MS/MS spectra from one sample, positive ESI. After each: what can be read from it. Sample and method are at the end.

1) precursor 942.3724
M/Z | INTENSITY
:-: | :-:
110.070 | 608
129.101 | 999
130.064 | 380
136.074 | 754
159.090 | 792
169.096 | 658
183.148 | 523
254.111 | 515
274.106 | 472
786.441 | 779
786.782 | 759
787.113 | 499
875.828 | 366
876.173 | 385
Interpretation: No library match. No confident formula. Small ions: 159.090 C10H11N2+, 130.064 C9H8N+. Possible markers: 159.090 (tryptophan immonium), 130.064 (indole methylene). RT 382 s.

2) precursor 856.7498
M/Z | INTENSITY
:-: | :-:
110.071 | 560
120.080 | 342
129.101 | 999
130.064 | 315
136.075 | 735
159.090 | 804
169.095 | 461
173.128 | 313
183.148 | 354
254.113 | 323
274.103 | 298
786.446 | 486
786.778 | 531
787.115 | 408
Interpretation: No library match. No confident formula. Small ions: 159.090 C10H11N2+. Possible markers: 159.090 (tryptophan immonium). RT 382 s.

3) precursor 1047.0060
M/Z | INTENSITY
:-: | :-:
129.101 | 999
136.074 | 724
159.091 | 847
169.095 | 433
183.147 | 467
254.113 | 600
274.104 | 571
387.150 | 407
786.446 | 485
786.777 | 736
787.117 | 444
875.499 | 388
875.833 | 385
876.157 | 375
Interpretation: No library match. No confident formula. RT 382 s.

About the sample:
Organism: Mus musculus
Instrument: maXis
Preparation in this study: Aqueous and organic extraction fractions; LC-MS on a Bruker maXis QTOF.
Extract: aqueous
Title: Mouse dataset
Tags: Mouse
